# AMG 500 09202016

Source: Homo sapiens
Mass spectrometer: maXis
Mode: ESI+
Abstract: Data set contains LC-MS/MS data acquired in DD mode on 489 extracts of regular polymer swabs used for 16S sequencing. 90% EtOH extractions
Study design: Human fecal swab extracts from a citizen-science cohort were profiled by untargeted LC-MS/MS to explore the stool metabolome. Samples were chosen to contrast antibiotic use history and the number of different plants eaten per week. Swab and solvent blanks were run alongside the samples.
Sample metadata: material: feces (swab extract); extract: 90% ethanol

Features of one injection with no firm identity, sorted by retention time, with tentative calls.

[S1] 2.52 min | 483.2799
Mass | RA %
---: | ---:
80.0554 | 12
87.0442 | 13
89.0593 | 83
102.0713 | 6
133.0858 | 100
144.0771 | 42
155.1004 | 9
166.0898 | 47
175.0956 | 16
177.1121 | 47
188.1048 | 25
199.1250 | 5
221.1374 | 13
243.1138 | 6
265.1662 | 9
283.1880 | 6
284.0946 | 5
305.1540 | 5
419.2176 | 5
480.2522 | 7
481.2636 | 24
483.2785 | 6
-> Fragments with one fitting formula: 89.0593 C4H9O2+, 87.0442 C4H7O2+. Possible markers: 89.0593 (polyethylene glycol unit).

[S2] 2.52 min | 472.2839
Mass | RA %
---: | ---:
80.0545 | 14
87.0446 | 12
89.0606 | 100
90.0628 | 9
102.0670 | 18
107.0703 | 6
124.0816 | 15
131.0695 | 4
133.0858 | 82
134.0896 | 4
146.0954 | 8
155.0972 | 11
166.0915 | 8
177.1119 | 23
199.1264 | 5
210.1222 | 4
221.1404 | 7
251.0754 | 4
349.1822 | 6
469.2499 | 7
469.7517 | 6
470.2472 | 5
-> Fragments with one fitting formula: 107.0703 C4H11O3+, 89.0606 C4H9O2+, 87.0446 C4H7O2+. Possible markers: 89.0606 (polyethylene glycol unit).

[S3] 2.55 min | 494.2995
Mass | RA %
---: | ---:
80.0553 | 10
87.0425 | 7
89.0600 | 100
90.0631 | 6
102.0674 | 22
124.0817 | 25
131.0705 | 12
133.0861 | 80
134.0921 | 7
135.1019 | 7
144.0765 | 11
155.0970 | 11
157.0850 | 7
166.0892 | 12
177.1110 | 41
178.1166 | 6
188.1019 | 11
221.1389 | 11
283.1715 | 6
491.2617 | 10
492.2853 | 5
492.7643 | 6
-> Fragments with one fitting formula: 135.1019 C6H15O3+, 133.0861 C6H13O3+, 131.0705 C6H11O3+, 89.0600 C4H9O2+. Possible markers: 133.0861 (polyethylene glycol unit), 89.0600 (polyethylene glycol unit).

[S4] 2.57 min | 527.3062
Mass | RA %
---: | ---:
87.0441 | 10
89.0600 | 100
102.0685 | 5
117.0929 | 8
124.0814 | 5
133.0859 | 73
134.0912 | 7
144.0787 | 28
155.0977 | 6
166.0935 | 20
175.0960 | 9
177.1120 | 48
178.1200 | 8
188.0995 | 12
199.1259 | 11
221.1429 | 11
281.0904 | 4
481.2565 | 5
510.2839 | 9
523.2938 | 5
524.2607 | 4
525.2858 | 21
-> Best ion formula, uncertain: C24H47O12+. This scan alone may not settle the call. Estimated probability 0.82.
Fragment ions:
177.1120 C8H17O4+
175.0960 C8H15O4+
133.0859 C6H13O3+
89.0600 C4H9O2+
87.0441 C4H7O2+
Chance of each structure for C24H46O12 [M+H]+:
C#COCCOCCOCCOCCOCCOCCOCCOCCOCCOCCOCCO: 0.07
C=C(C)C(=O)OCCOCCOCCOCCOCCOCCOCCOCCOCCOCCO: 0.03
none of these: 0.90

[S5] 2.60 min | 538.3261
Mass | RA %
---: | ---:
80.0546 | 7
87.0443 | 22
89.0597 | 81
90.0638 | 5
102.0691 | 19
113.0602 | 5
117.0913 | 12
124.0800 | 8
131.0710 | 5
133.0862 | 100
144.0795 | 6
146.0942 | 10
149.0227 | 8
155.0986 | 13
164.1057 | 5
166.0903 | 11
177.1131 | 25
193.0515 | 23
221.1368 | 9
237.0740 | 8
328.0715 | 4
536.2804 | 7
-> Fragments with one fitting formula: 133.0862 C6H13O3+, 117.0913 C6H13O2+, 113.0602 C6H9O2+, 89.0597 C4H9O2+, 87.0443 C4H7O2+. Possible markers: 133.0862 (polyethylene glycol unit), 89.0597 (polyethylene glycol unit).

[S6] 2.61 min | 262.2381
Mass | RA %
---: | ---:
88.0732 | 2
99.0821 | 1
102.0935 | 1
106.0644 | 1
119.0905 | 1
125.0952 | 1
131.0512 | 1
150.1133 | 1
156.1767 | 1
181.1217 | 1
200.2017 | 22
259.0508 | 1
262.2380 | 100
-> C14H32NO3+; most likely C14H31NO3 as [M+H]+. No structure assigned. This scan alone may not settle the call. Estimated probability 0.76.
Fragment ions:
262.2380 C14H32NO3+ precursor
200.2017 C12H26NO+ (loss of C2H6O2)
125.0952 C8H13O+

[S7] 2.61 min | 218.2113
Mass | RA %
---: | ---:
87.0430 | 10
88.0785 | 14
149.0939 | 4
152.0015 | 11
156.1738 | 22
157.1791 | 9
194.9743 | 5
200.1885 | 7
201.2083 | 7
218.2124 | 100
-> Best ion formula, uncertain: C12H28NO2+.

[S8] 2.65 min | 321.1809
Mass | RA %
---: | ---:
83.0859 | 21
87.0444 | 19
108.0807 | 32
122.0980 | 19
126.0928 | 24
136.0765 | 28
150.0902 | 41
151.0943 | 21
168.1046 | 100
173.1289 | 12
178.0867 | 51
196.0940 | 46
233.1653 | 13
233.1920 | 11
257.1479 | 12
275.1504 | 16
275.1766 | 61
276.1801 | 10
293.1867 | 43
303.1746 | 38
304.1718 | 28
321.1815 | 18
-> C17H25N2O4+; most likely C17H24N2O4 as [M+H]+. No structure assigned. Estimated probability 0.87.
Fragment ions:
321.1815 C17H25N2O4+ precursor
293.1867 C16H25N2O3+ (loss of CO)
275.1766 C16H23N2O2+ (loss of CH2O2)
275.1504 C16H21NO3+•
257.1479 C12H21N2O4+ (loss of C5H4)
233.1653 C14H21N2O+ (loss of C3H4O3)
178.0867 C10H12NO2+
173.1289 C8H17N2O2+
150.0902 C9H12NO+
136.0765 C8H10NO+
108.0807 C7H10N+
87.0444 C4H7O2+
83.0859 C6H11+

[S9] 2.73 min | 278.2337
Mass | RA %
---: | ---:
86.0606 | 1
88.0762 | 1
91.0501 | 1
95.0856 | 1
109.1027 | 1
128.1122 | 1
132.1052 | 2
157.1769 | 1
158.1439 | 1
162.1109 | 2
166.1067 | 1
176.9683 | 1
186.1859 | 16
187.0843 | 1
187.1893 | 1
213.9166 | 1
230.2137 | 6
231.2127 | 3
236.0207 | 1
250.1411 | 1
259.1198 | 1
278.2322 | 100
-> C14H32NO4+; most likely C14H31NO4 as [M+H]+. No structure assigned. This scan alone may not settle the call. Estimated probability 0.78.
Fragment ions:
278.2322 C14H32NO4+ precursor
186.1859 C11H24NO+ (loss of C3H8O3)
166.1067 C6H16NO4+
95.0856 C7H11+
88.0762 C4H10NO+
86.0606 C4H8NO+
Chance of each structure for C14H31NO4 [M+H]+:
CCCCCCCC[N+]([O-])(CCO)CCOCCO (in silico): 0.15
3-[2,3-dihydroxypropyl(octyl)amino]propane-1,2-diol, CCCCCCCCN(CC(O)CO)CC(O)CO: 0.03
none of these: 0.82

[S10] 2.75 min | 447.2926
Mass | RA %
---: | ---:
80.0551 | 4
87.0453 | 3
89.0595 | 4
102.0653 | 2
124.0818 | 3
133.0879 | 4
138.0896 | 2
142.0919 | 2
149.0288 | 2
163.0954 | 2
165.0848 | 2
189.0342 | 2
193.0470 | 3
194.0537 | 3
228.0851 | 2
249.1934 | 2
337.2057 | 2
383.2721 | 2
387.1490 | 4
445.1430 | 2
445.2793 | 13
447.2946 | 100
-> Best ion formula, uncertain: C21H44NaO8+. This ion alone may not settle the call.

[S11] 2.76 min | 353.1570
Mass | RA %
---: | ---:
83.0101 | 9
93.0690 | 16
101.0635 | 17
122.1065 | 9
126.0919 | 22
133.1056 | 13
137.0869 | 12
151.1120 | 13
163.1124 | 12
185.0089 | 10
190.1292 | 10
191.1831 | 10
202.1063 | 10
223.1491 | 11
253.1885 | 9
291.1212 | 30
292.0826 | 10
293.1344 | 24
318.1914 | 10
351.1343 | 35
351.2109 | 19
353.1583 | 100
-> Best ion formula, uncertain: C16H26NaO7+.

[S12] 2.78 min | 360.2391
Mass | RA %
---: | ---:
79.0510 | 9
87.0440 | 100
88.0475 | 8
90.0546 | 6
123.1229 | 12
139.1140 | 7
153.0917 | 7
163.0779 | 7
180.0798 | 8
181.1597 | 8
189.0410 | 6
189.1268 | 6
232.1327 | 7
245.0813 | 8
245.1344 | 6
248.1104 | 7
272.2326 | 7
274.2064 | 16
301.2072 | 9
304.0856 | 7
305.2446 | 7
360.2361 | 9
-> Fragments with one fitting formula: 153.0917 C9H13O2+, 90.0546 C3H8NO2+, 87.0440 C4H7O2+.

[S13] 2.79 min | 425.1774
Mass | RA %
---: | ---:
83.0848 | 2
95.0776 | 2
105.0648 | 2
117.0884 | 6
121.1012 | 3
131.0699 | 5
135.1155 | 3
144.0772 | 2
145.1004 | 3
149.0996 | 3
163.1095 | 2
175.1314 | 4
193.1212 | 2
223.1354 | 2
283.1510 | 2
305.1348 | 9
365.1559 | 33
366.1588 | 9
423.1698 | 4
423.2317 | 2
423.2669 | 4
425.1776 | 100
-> Best ion formula, uncertain: C19H30NaO9+. Estimated probability 0.58.
Fragment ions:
425.1776 C19H30NaO9+ precursor
365.1559 C17H26NaO7+ (loss of C2H4O2)
305.1348 C15H22NaO5+
283.1510 C13H24NaO5+
193.1212 C12H17O2+
175.1314 C9H19O3+
163.1095 C9H16NaO+
145.1004 C11H13+
131.0699 C6H11O3+
121.1012 C9H13+
83.0848 C6H11+

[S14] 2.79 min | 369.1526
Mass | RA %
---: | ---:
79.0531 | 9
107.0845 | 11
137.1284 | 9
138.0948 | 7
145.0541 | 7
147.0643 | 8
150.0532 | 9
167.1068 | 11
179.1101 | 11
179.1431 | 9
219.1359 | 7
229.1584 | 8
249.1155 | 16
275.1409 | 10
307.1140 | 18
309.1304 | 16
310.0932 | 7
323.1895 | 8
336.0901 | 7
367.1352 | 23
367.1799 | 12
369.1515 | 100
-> Best ion formula, uncertain: C16H26NaO8+. This scan alone may not settle the call.

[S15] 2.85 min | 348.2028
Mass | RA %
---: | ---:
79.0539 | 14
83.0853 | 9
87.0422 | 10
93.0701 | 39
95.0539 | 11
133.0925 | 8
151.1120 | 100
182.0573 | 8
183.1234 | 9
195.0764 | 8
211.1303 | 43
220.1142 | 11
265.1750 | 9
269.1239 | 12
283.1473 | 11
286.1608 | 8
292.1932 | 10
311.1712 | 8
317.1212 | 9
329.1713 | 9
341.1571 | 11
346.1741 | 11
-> Best ion formula, uncertain: C16H30NO7+. This scan alone may not settle the call. Estimated probability 0.89.
Fragment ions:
269.1239 C13H19NO5+•
151.1120 C10H15O+
93.0701 C7H9+
83.0853 C6H11+
79.0539 C6H7+
